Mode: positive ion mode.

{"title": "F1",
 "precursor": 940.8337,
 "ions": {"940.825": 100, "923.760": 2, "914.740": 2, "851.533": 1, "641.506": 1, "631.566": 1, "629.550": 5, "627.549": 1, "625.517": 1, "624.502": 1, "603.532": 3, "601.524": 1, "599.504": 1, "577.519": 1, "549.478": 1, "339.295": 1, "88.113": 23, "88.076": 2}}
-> Tentative composition C60H110NO6+. tR 10.0 min.
Fragment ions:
- 603.532: C39H71O4+
- 625.517: C41H69O4+
- 629.550: C41H73O4+
- 940.825: precursor

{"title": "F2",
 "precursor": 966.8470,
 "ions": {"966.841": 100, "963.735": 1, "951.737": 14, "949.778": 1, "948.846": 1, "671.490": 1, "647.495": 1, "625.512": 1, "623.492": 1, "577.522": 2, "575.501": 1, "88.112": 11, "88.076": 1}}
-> Tentative composition C62H112NO6+. A better scan would help confirm this. tR 10.1 min.

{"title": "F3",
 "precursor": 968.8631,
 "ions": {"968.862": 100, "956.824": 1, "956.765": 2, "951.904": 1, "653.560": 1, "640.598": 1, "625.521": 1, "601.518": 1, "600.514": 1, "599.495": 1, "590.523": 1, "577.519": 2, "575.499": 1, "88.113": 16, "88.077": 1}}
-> Tentative composition C62H114NO6+. A better scan would help confirm this. tR 10.3 min.
Fragment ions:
- 575.499: C37H67O4+
- 577.519: C37H69O4+
- 601.518: C39H69O4+
- 625.521: C41H69O4+
- 968.862: precursor

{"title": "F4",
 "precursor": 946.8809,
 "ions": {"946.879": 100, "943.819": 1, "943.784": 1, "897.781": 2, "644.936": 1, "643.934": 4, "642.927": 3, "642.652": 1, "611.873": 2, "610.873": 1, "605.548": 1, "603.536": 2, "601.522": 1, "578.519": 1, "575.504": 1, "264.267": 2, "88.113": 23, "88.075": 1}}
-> Tentative composition C60H116NO6+. A better scan would help confirm this. tR 10.6 min.
Fragment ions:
- 264.267: C18H34N+
- 575.504: C37H67O4+
- 603.536: C39H71O4+
- 605.548: C39H73O4+
- 642.652: C44H84NO+
- 946.879: precursor

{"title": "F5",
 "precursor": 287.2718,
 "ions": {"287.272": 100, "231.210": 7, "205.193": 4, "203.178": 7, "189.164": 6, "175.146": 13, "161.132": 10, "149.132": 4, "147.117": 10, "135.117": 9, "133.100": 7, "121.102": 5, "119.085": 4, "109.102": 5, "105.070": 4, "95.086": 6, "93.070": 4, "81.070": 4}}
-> Ion formula C21H35+; adduct and structure open. tR 10.7 min.
Fragment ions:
- 81.070: C6H9+
- 93.070: C7H9+ (C14H26 lost)
- 95.086: C7H11+ (C14H24 lost)
- 105.070: C8H9+ (C13H26 lost)
- 109.102: C8H13+ (C13H22 lost)
- 119.085: C9H11+ (C12H24 lost)
- 121.102: C9H13+ (C12H22 lost)
- 135.117: C10H15+ (C11H20 lost)
- 147.117: C11H15+ (C10H20 lost)
- 149.132: C11H17+ (C10H18 lost)
- 161.132: C12H17+ (C9H18 lost)
- 189.164: C14H21+ (C7H14 lost)
- 203.178: C15H23+ (C6H12 lost)
- 231.210: C17H27+ (C4H8 lost)
- 287.272: precursor

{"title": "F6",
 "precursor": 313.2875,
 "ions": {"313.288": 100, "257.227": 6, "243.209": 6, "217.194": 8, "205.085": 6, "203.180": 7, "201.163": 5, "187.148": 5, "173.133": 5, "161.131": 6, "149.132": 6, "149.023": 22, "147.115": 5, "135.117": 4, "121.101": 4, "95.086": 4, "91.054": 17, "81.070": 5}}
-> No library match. No formula scored well. Fragments with one fitting formula: 173.133 C13H17+, 149.132 C11H17+, 135.117 C10H15+, 121.101 C9H13+, 95.086 C7H11+, 91.054 C7H7+, 81.070 C6H9+. Often a marker: 91.054 (benzyl or tropylium); isomers are possible. tR 10.7 min.

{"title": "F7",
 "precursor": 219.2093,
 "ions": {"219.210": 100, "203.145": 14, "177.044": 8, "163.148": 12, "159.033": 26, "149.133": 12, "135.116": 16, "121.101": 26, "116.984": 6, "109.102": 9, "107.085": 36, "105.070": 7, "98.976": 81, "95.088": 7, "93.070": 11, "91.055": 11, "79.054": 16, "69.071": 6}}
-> Tentative composition C16H27+. tR 11.0 min.
Fragment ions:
- 79.054: C6H7+ (C10H20 lost)
- 91.055: C7H7+ (C9H20 lost)
- 93.070: C7H9+ (C9H18 lost)
- 105.070: C8H9+ (C8H18 lost)
- 107.085: C8H11+ (C8H16 lost)
- 109.102: C8H13+ (C8H14 lost)
- 121.101: C9H13+ (C7H14 lost)
- 135.116: C10H15+ (C6H12 lost)
- 149.133: C11H17+ (C5H10 lost)
- 163.148: C12H19+ (C4H8 lost)
- 219.210: precursor

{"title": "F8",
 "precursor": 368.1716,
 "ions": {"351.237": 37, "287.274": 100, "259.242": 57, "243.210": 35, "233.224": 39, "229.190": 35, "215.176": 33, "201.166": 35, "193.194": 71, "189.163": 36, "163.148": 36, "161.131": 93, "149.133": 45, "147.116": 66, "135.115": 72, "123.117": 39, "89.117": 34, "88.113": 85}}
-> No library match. No formula scored well. Fragments with one fitting formula: 163.148 C12H19+, 149.133 C11H17+, 123.117 C9H15+. tR 11.0 min.

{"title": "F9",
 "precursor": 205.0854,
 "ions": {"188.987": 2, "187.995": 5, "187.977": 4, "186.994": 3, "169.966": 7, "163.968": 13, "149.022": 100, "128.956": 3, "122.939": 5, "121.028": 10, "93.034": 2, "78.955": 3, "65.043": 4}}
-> [M+H-H2O]+ of C12H14O4; probably Monobutyl phthalate, CCCCOC(=O)c1ccccc1C(=O)O or a near isomer. Likely class: Benzene and substituted derivatives. tR 11.3 min.
Fragment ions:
- 121.028: C7H5O2+ (C5H8O lost)
- 149.022: C8H5O3+ (C4H8 lost)
Candidates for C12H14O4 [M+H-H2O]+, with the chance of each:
- Monobutyl phthalate, CCCCOC(=O)c1ccccc1C(=O)O, p=0.39
- something else, p=0.61

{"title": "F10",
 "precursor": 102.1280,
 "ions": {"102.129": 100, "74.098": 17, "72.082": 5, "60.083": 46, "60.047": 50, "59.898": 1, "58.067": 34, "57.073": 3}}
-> Tentative composition C6H16N+. Possibly formed in the source. Some main peaks are unassigned, so the spectrum may be mixed. tR 11.4 min.

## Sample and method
Preparation in this study: Serum lipid extraction.
Study design: Serum lipidomics of patients with secondary progressive multiple sclerosis (SPMS) compared with benign multiple sclerosis (BMS). The aim is to find lipid biomarkers that distinguish SPMS from BMS. Pooled plasma, lipid standards and experiment pool runs serve as controls.
This injection: method: LC-QTOF positive mode; run type: pooled QC
Dataset: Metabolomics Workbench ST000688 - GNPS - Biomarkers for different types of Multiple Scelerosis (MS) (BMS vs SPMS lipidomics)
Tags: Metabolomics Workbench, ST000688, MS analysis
